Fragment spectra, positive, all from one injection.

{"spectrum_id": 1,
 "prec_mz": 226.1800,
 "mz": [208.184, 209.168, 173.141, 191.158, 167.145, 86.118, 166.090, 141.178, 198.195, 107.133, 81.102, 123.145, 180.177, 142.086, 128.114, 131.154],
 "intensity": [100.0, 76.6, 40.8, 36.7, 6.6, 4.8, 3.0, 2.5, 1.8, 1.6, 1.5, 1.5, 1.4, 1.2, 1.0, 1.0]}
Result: Tentative composition C13H24NO2+. This scan alone may not settle the call. Much of the strong signal is not assigned to this ion. RT = 9.7 min

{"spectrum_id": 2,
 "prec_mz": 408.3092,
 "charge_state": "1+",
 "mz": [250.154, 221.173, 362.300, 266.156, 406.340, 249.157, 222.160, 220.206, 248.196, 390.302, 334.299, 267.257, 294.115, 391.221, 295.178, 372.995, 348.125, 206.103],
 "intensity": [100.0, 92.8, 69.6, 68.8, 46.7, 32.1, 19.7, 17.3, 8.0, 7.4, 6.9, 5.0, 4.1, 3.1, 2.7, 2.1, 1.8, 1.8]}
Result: Tentative composition C22H43NNaO4+. This ion alone may not settle the call. RT = 9.7 min

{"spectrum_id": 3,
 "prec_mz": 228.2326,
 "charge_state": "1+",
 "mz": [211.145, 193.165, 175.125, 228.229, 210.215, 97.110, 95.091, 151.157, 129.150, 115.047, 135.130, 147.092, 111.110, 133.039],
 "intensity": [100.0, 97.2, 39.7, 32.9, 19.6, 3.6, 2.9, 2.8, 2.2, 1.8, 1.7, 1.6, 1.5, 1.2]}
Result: Ion formula C14H30NO+; adduct and structure open. This scan alone may not settle the call. Much of the strong signal is not assigned to this ion. RT = 9.6 min

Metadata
Species: Homo sapiens
Acquired on: LTQ Velos ETD
Preparation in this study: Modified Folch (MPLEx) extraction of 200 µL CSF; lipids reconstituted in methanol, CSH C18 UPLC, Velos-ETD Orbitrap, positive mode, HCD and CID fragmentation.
This injection: method: lipidomics LC-MS/MS positive mode; material: cerebrospinal fluid; clinical group: reference population (no known metabolic disease)
Project: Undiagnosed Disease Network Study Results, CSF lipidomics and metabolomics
